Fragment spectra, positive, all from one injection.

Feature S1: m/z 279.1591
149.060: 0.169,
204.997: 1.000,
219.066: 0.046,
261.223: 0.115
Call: Tentative composition C16H23O4+. This scan alone may not settle the call. Much of the strong signal is not assigned to this ion. Elutes at 41 s.

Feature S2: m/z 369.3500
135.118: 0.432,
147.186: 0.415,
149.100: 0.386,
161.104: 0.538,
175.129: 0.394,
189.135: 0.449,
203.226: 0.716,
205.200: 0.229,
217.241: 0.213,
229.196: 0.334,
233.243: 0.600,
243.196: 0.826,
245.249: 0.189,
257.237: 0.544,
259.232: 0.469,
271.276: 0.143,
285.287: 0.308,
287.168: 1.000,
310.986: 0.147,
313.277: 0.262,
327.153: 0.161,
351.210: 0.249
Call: Tentative composition C27H45+. This scan alone may not settle the call. Much of the strong signal is not assigned to this ion. Elutes at 44 s.

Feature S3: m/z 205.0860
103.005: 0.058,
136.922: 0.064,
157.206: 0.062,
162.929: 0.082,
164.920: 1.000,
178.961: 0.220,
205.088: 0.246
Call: Reads as inorganic or metal-containing ion. This scan alone may not settle the call. Estimated probability 0.78. Elutes at 59 s.

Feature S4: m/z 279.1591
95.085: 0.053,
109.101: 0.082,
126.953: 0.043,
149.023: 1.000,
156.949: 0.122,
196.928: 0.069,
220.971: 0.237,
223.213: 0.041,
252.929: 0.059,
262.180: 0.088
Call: Likely formula C16H22O4 ([M+H]+, ion C16H23O4+). Class: Benzene and substituted derivatives. Estimated probability 0.95. Elutes at 66 s.
Peak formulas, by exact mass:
- 95.085 C7H11+
- 109.101 C8H13+
- 149.023 C8H5O3+
Chance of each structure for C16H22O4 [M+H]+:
- Dibutyl phthalate, CCCCOC(=O)c1ccccc1C(=O)OCCCC, p=30%
- Diisobutyl phthalate, CC(C)COC(=O)c1ccccc1C(=O)OCC(C)C, p=11%
- MEHP, CCCCC(CC)COC(=O)c1ccccc1C(=O)O, p=8%
- Octyl hydrogen phthalate, CCCCCCCCOC(=O)c1ccccc1C(=O)O, p=5%
- other, p=46%

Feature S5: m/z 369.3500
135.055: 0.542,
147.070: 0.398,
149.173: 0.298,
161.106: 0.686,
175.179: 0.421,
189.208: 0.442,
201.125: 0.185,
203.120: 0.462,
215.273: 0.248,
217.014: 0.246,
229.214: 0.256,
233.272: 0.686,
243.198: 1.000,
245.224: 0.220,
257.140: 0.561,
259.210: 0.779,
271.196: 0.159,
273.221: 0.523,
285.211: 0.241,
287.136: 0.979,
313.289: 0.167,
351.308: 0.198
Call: Tentative composition C27H45+. This scan alone may not settle the call. Much of the strong signal is not assigned to this ion. Elutes at 95 s.

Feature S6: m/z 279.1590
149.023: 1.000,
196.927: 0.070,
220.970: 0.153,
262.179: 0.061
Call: Likely formula C16H22O4 ([M+H]+, ion C16H23O4+). Class: Benzene and substituted derivatives. Estimated probability 0.96. Elutes at 117 s.
Peak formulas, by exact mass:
- 149.023 C8H5O3+
Chance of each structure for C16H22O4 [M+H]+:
- Dibutyl phthalate, CCCCOC(=O)c1ccccc1C(=O)OCCCC, p=30%
- Diisobutyl phthalate, CC(C)COC(=O)c1ccccc1C(=O)OCC(C)C, p=11%
- MEHP, CCCCC(CC)COC(=O)c1ccccc1C(=O)O, p=8%
- Octyl hydrogen phthalate, CCCCCCCCOC(=O)c1ccccc1C(=O)O, p=5%
- other, p=46%

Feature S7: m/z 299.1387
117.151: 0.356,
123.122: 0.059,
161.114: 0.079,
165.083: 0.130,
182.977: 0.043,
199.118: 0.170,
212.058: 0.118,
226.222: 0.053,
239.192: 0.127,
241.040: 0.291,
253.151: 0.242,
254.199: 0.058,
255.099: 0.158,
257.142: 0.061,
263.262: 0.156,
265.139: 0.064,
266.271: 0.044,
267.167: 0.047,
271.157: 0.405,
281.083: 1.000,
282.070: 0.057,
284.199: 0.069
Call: Tentative composition C17H19N2O3+. This scan alone may not settle the call. Much of the strong signal is not assigned to this ion. Elutes at 138 s.

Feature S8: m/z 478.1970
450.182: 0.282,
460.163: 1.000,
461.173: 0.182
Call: The ion is C26H28N3O6+. Class: Tetrapyrroles and derivatives. This scan alone may not settle the call. Estimated probability 0.98. Elutes at 139 s.
Peak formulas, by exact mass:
- 460.163 C26H24N2O6+•
Chance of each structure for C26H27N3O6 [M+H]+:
- C=CC1=C(C)C(=O)N=C1C=c1[nH]c(=Cc2[nH]c(C=O)c(C)c2CCC(=O)O)c(CCC(=O)O)c1C (in silico), p=5%
- C=CC1=C(C)C(C=c2[nH]c(=Cc3[nH]c(C=O)c(C)c3CCC(=O)O)c(CCC(=O)O)c2C)=NC1=O (in silico), p=5%
- other, p=90%

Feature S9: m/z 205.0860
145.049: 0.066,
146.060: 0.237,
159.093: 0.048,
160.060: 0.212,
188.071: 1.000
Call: Tentative composition C12H13O3+. This scan alone may not settle the call. Elutes at 140 s.

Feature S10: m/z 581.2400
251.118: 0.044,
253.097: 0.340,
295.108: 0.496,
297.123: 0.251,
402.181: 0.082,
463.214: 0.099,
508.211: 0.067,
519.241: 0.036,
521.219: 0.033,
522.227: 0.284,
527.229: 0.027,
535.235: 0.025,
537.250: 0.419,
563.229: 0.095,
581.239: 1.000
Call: Likely formula C33H32N4O6 ([M+H]+, ion C33H33N4O6+). Class: Tetrapyrroles and derivatives. Estimated probability 0.75. Elutes at 142 s.
Peak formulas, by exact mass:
- 251.118 C16H15N2O+
- 253.097 C15H13N2O2+
- 295.108 C17H15N2O3+
- 297.123 C17H17N2O3+
- 402.181 C24H24N3O3+
- 463.214 C29H27N4O2+
- 508.211 C32H30NO5+ (CH3N3O lost)
- 521.219 C31H29N4O4+ (C2H4O2 lost)
- 527.229 C30H31N4O5+ (C3H2O lost)
- 535.235 C32H31N4O4+ (CH2O2 lost)
- 537.250 C32H33N4O4+ (CO2 lost)
- 563.229 C33H31N4O5+ (H2O lost)
- 581.239 C33H33N4O6+ precursor

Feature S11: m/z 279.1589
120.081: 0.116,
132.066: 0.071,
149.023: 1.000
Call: Formula candidates: C16H23O4+ 0.55. The first would be C16H22O4 as [M+H]+. Elutes at 143 s.

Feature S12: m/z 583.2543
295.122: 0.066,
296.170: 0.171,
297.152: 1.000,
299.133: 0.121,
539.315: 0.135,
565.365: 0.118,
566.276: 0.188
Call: Tentative composition C33H35N4O6+. Class: Benzene and substituted derivatives. This scan alone may not settle the call. Estimated probability 0.89. Elutes at 146 s.
Peak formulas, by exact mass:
- 295.122 C21H15N2+
- 297.152 C22H19N+•

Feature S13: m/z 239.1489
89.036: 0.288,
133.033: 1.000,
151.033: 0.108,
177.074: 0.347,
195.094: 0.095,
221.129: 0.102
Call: The ion is C10H23O6+. This scan alone may not settle the call. Much of the strong signal is not assigned to this ion. Elutes at 151 s.

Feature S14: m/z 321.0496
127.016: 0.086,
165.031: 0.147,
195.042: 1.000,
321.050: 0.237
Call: Formula candidates: C8H19O9P2+ 0.69; C14H15ClNaO5+ 0.13. The first would be C8H18O9P2 as [M+H]+. Under C8H19O9P2+: fragment formulas: 195.042 C6H12O5P+, 165.031 C5H10O4P+, 127.016 C2H8O4P+. Elutes at 151 s.

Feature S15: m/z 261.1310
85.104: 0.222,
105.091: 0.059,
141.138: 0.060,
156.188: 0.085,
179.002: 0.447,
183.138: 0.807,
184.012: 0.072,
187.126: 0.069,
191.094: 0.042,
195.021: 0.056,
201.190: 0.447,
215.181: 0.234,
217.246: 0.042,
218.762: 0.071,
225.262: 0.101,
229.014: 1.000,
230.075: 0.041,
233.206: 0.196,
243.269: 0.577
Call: Small ions: 141.138 C8H17N2+, 105.091 C5H13O2+. Elutes at 165 s.

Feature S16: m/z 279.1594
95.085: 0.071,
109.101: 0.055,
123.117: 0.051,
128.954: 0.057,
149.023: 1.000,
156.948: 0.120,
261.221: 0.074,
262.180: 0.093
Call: Likely formula C16H22O4 ([M+H]+, ion C16H23O4+). Class: Benzene and substituted derivatives. This scan alone may not settle the call. Estimated probability 0.89. Elutes at 168 s.
Peak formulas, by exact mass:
- 95.085 C7H11+
- 109.101 C8H13+
- 123.117 C9H15+
- 149.023 C8H5O3+
Chance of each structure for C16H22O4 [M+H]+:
- Dibutyl phthalate, CCCCOC(=O)c1ccccc1C(=O)OCCCC, p=30%
- Octyl hydrogen phthalate, CCCCCCCCOC(=O)c1ccccc1C(=O)O, p=4%
- Diisobutyl phthalate, CC(C)COC(=O)c1ccccc1C(=O)OCC(C)C, p=3%
- other, p=63%

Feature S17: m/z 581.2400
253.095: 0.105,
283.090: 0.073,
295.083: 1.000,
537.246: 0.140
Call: Tentative composition C33H33N4O6+. This scan alone may not settle the call. Estimated probability 0.73. Elutes at 175 s.
Peak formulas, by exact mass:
- 253.095 C12H15NO5+•
- 295.083 C15H11N4O3+

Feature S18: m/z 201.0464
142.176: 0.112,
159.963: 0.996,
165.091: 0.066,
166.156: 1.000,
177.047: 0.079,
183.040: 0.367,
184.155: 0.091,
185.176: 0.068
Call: The ion is C13H10Cl+. This scan alone may not settle the call. Much of the strong signal is not assigned to this ion. Elutes at 187 s.

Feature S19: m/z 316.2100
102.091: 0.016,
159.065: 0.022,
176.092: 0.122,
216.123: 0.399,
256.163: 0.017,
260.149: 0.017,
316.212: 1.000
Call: Tentatively COC(=O)CCC(=O)OCCN1C(C)(C)CC(O)CC1(C)C (C16H29NO5, [M+H]+). Estimated probability 0.64. Elutes at 189 s.
Peak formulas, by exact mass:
- 102.091 C5H12NO+
- 159.065 C7H11O4+
- 176.092 C7H14NO4+
- 216.123 C10H18NO4+
- 260.149 C12H22NO5+ (C4H8 lost)
- 316.212 C16H30NO5+ precursor
Chance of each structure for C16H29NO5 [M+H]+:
- COC(=O)CCC(=O)OCCN1C(C)(C)CC(O)CC1(C)C, p=64%
- C=C(CC(=O)OC)OOCCN1C(C)(C)CC(O)CC1(C)C, p=6%
- COC(=O)CCC(=O)OCCN1C(C)(C)CCC(O)C1(C)C, p=3%
- other, p=27%

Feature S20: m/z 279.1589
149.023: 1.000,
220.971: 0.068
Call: Likely formula C16H22O4 ([M+H]+, ion C16H23O4+). Class: Benzene and substituted derivatives. Estimated probability 0.89. Elutes at 191 s.
Peak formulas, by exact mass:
- 149.023 C8H5O3+
Chance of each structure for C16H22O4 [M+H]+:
- Dibutyl phthalate, CCCCOC(=O)c1ccccc1C(=O)OCCCC, p=30%
- Diisobutyl phthalate, CC(C)COC(=O)c1ccccc1C(=O)OCC(C)C, p=8%
- MEHP, CCCCC(CC)COC(=O)c1ccccc1C(=O)O, p=5%
- Octyl hydrogen phthalate, CCCCCCCCOC(=O)c1ccccc1C(=O)O, p=5%
- other, p=52%

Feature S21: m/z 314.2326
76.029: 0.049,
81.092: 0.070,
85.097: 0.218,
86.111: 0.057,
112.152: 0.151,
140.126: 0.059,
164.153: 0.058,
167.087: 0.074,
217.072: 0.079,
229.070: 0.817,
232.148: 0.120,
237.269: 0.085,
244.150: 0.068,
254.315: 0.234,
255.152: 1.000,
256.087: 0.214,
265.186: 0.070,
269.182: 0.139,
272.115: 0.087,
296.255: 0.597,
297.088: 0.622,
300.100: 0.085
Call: The ion is C17H32NO4+. This scan alone may not settle the call. Much of the strong signal is not assigned to this ion. Elutes at 203 s.

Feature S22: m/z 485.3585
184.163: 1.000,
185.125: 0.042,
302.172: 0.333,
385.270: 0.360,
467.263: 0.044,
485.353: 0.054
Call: Tentative composition C26H49N2O6+. This scan alone may not settle the call. Much of the strong signal is not assigned to this ion. Elutes at 207 s.

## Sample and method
Organism or sample type: Homo sapiens
MS platform: LTQ Velos ETD
Preparation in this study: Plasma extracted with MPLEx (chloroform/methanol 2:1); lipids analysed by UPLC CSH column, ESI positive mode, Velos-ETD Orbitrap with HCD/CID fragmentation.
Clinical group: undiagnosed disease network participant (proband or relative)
Method: LC-MS/MS lipidomics, positive mode
Material: blood plasma
Study: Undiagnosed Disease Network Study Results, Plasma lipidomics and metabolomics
